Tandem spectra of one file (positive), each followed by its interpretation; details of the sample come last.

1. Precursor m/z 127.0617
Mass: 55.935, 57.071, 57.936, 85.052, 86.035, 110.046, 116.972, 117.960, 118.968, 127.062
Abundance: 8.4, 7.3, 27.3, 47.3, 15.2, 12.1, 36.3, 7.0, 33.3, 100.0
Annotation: Ion formula probably C4H7N4O+. Elutes at 2039 s.

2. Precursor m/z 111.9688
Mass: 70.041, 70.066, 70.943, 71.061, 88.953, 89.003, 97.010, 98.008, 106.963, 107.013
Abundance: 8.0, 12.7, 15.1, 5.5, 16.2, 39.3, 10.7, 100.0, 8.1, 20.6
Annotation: Unassigned. Elutes at 2046 s.

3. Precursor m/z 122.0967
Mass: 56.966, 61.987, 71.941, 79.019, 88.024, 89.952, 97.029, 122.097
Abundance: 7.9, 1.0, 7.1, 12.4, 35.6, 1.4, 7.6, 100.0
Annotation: Ion formula probably C8H12N+. The call may need more than this one scan. Elutes at 2049 s.

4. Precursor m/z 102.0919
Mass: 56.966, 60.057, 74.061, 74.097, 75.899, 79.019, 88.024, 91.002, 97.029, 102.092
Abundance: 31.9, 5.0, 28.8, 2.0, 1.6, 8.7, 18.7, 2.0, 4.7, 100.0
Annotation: Neutral losses: C2H4 to 74.061. Elutes at 2056 s.

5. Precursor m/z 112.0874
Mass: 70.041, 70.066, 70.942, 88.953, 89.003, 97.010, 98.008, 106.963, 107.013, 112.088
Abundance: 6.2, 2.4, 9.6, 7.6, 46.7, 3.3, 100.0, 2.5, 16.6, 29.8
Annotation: Ion C5H10N3+, likely [M+H]+ of C5H9N3; structure open. Much of the strong signal is not assigned to this ion. Elutes at 2064 s.

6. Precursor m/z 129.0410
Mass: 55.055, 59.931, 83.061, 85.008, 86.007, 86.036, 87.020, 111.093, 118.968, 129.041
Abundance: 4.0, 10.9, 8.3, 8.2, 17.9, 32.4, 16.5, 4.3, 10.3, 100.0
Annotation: [M+H]+ of C3H4N4O2; a weak lead is Terbuthylazine-TP MT24 (LM1), Nc1nc(O)nc(O)n1 or something close to it. Elutes at 2065 s.

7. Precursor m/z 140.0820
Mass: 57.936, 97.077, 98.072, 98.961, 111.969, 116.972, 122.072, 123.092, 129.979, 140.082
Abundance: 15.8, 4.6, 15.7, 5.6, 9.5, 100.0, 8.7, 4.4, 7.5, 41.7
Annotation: Ion formula probably C6H10N3O+. The call may need more than this one scan. Much of the strong signal is not assigned to this ion. Elutes at 2066 s.

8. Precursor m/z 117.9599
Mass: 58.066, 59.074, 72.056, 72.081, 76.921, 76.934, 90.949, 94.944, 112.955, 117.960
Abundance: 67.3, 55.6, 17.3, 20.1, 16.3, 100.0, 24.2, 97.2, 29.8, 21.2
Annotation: Likely inorganic or metal-containing ion. (p = 0.80). Elutes at 2068 s.

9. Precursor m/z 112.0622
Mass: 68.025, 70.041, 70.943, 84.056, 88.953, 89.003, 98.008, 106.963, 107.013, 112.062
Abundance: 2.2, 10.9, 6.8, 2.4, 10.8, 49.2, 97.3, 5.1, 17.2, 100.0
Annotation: Ion formula probably C3H6N5+. Much of the strong signal is not assigned to this ion. Elutes at 2070 s.

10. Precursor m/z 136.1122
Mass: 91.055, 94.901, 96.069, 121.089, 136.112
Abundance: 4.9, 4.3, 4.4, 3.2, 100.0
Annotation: Composition C9H14N+; not identified further. Elutes at 2084 s.

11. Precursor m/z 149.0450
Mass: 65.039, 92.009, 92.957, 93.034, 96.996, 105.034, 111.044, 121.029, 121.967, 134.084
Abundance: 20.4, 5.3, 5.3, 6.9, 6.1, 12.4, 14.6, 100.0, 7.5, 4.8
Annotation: Unassigned. Elutes at 2129 s.

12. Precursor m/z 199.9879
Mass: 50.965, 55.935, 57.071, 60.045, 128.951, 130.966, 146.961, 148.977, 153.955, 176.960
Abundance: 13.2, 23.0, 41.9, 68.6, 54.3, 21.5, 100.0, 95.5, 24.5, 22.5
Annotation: Likely inorganic or metal-containing ion. (p = 0.80). Elutes at 2147 s.

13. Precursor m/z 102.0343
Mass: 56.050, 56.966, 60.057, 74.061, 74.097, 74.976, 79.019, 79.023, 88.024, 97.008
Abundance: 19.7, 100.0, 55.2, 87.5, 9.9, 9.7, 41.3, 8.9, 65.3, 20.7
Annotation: Unassigned. Elutes at 2191 s.

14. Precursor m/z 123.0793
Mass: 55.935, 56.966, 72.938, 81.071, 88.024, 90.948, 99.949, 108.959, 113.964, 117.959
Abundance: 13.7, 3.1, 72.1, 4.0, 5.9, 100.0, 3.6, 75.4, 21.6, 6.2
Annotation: Ion formula probably C8H11O+. Much of the strong signal is not assigned to this ion. Elutes at 2191 s.

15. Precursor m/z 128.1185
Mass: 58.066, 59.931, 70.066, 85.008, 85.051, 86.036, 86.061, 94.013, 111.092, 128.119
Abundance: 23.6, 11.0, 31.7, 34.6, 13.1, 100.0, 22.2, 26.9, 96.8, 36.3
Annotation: Ion formula probably C6H14N3+. The call may need more than this one scan. Elutes at 2209 s.

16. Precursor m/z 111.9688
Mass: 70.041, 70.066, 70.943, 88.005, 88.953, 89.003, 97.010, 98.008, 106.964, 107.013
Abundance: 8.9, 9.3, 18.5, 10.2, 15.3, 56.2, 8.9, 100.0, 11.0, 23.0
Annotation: No annotation. Elutes at 2215 s.

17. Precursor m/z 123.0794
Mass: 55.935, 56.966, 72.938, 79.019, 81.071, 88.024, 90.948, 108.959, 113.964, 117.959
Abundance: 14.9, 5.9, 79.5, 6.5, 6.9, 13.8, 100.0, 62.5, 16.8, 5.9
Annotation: Ion formula probably C8H11O+. Much of the strong signal is not assigned to this ion. Elutes at 2216 s.

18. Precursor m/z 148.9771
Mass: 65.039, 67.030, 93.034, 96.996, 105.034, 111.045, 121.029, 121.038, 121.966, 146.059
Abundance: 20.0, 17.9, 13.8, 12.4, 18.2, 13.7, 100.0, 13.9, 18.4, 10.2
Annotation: Neutral losses: HCN to 121.966. Elutes at 2219 s.

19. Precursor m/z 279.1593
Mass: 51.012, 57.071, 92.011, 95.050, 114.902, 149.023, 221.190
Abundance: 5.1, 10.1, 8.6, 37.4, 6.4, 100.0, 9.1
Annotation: [M+H]+ of C16H22O4; a weak lead is Dibutyl phthalate, CCCCOC(=O)c1ccccc1C(=O)OCCCC or something close to it. Class: Benzene and substituted derivatives. (p = 0.52). Elutes at 2240 s.
Assigned peaks: 149.023 C8H5O3+ (C8H18O lost); 95.050 C6H7O+ (C10H16O3 lost); 57.071 C4H9+
Structure candidates for C16H22O4 [M+H]+, most likely first: Dibutyl phthalate, CCCCOC(=O)c1ccccc1C(=O)OCCCC, p=52%; Diisobutyl phthalate, CC(C)COC(=O)c1ccccc1C(=O)OCC(C)C, p=7%; Octyl hydrogen phthalate, CCCCCCCCOC(=O)c1ccccc1C(=O)O, p=6%; something else, p=35%

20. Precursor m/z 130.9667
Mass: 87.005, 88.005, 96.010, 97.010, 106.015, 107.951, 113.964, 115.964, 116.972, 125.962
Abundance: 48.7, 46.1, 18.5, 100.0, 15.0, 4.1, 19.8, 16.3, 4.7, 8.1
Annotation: Probably not a sample metabolite as such: iron adduct ion, FeC2H5NO2+. (p = 0.97). Elutes at 2245 s.

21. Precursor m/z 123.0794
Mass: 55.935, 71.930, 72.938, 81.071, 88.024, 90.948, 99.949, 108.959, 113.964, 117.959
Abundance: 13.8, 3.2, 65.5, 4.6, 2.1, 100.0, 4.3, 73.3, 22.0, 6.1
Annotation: Ion formula probably C8H11O+. Much of the strong signal is not assigned to this ion. Elutes at 2250 s.

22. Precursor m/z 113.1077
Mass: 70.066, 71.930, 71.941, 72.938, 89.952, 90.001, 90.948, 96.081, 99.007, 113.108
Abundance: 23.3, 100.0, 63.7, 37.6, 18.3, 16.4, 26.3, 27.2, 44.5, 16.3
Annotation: Ion formula probably C6H13N2+. The call may need more than this one scan. Much of the strong signal is not assigned to this ion. Elutes at 2258 s.

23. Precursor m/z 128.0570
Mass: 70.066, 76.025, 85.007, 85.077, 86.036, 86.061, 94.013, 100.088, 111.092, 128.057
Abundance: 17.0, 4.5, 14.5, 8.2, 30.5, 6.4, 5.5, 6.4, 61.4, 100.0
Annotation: Ion formula probably C3H6N5O+. Elutes at 2264 s.

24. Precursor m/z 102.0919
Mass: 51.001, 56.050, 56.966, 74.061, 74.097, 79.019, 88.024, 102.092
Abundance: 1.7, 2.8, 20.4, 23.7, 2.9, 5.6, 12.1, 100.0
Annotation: Ion formula probably C5H12NO+. Elutes at 2289 s.

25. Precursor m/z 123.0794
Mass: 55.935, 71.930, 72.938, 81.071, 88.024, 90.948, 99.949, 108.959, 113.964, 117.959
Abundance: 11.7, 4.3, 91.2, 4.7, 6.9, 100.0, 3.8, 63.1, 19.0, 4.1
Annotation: Ion formula probably C8H11O+. Much of the strong signal is not assigned to this ion. Elutes at 2311 s.

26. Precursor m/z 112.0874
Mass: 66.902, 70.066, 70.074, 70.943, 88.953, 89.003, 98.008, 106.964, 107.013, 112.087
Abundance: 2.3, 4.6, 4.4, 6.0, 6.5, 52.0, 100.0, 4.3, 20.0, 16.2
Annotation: Ion C5H10N3+, likely [M+H]+ of C5H9N3; structure open. Much of the strong signal is not assigned to this ion. Elutes at 2318 s.

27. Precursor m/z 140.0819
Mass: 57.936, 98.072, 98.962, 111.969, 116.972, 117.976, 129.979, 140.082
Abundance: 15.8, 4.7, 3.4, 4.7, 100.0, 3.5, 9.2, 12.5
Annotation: Ion C6H10N3O+, likely [M+H]+ of C6H9N3O; structure open. Much of the strong signal is not assigned to this ion. Elutes at 2327 s.

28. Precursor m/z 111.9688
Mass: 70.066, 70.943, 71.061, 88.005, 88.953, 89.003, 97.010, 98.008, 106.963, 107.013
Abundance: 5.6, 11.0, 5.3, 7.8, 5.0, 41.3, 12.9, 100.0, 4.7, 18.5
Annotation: Unassigned. Elutes at 2332 s.

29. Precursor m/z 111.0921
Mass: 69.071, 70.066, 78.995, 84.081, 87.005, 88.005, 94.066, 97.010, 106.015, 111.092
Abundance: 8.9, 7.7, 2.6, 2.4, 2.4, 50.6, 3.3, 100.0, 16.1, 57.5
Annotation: Ion formula probably C6H11N2+. The call may need more than this one scan. Much of the strong signal is not assigned to this ion. Elutes at 2334 s.

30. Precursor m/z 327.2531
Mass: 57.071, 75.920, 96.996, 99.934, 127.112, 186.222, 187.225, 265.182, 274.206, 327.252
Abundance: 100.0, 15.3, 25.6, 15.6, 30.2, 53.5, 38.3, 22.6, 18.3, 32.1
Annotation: Composition C19H35O4+; not identified further. This scan alone may not settle the call. Elutes at 2337 s.

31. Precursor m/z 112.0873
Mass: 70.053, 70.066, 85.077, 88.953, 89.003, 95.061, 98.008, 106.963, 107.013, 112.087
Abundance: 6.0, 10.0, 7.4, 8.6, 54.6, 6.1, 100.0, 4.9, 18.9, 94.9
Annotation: Ion C5H10N3+, likely [M+H]+ of C5H9N3; structure open. Much of the strong signal is not assigned to this ion. Elutes at 2357 s.

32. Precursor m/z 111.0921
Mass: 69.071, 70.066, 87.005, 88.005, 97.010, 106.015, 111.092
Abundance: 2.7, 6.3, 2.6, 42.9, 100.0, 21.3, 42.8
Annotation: Ion formula probably C6H11N2+. The call may need more than this one scan. Much of the strong signal is not assigned to this ion. Elutes at 2363 s.

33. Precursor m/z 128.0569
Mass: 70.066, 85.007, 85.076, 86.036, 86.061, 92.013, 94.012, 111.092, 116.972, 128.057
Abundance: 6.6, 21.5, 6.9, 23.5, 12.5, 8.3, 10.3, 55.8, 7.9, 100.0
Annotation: Ion formula probably C3H6N5O+. Elutes at 2366 s.

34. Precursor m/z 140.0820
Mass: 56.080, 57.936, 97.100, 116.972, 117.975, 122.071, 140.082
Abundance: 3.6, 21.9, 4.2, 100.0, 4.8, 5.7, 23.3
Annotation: Ion formula probably C6H10N3O+. The call may need more than this one scan. Much of the strong signal is not assigned to this ion. Elutes at 2373 s.

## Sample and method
Instrument: Q Exactive
Sample metadata: method: iterative inclusion list acquisition; run type: blank
Study: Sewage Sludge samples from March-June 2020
